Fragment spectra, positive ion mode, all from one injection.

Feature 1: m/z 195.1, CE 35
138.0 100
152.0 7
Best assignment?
Ion formula C8H11N4O2+; adduct and structure open. A better scan would help confirm this. The spectrum may be mixed. It comes off at 106.5 min.

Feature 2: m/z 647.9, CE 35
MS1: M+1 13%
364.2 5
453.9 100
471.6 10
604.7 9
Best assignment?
Likely inorganic or metal-containing ion. Estimated probability 0.65. It comes off at 106.7 min.

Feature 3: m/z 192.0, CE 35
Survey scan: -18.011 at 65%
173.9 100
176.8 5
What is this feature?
Likely inorganic or metal-containing ion. Estimated probability 0.65. It comes off at 106.1 min.

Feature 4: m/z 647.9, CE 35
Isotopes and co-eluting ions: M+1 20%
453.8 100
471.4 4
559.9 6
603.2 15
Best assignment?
Likely inorganic or metal-containing ion. Estimated probability 0.65. It comes off at 106.3 min.

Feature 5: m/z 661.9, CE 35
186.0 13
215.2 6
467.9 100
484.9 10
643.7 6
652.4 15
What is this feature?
Likely inorganic or metal-containing ion. Estimated probability 0.65. It comes off at 106.7 min.

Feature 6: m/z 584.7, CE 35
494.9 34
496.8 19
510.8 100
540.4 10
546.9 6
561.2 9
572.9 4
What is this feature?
Likely inorganic or metal-containing ion. Estimated probability 0.65. It comes off at 106.5 min.

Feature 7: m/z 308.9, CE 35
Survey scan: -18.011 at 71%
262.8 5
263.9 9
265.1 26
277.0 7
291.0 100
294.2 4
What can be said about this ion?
Likely inorganic or metal-containing ion. Estimated probability 0.65. It comes off at 106.3 min.

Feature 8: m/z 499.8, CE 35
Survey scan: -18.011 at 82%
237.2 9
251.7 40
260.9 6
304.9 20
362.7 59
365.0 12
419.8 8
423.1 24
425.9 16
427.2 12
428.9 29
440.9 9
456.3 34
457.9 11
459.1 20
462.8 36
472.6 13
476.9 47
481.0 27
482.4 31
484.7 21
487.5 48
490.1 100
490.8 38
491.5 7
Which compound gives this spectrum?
Likely inorganic or metal-containing ion. Estimated probability 0.65. It comes off at 106.4 min.

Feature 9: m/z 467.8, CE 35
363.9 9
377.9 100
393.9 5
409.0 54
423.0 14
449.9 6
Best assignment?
Likely inorganic or metal-containing ion. Estimated probability 0.65. It comes off at 106.5 min.

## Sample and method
Mass spectrometer: LTQ-FT (Thermo Fisher Scientific)
This injection: blank or medium control
Data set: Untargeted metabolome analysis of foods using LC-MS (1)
